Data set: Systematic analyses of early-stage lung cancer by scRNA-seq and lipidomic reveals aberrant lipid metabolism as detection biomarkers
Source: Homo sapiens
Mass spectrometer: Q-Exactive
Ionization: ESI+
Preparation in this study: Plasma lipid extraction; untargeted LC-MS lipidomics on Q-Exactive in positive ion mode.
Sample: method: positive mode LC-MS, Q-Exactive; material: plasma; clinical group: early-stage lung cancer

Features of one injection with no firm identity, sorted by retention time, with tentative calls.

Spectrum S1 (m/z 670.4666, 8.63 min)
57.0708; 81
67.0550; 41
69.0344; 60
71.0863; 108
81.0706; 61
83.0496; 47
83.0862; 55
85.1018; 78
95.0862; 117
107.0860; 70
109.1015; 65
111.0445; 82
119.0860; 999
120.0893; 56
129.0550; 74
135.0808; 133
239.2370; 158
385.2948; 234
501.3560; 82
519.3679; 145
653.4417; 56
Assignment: Likely formula C40H60O7 ([M+NH4]+, ion C40H64NO7+).
Peak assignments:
653.4417: C40H61O7+ loss of NH3
519.3679: C31H51O6+
501.3560: C31H49O5+
385.2948: C22H41O5+
239.2370: C16H31O+
135.0808: C9H11O+
129.0550: C6H9O3+
119.0860: C9H11+
111.0445: C6H7O2+
109.1015: C8H13+
107.0860: C8H11+
95.0862: C7H11+
85.1018: C6H13+
83.0862: C6H11+
83.0496: C5H7O+
81.0706: C6H9+
71.0863: C5H11+
69.0344: C4H5O+
67.0550: C5H7+
57.0708: C4H9+

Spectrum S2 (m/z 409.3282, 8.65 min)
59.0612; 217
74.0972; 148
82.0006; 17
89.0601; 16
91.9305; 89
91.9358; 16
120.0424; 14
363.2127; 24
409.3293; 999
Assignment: Low-mass fragments fit 89.0601 C4H9O2+, 74.0972 C4H12N+, 59.0612 C2H7N2+.

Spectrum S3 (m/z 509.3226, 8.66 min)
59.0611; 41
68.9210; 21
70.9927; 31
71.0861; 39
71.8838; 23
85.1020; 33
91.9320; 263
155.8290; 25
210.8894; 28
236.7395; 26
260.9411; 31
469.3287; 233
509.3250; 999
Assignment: Ion formula C27H50KO6+; adduct and structure open. Another ion of the same compound would help confirm this.
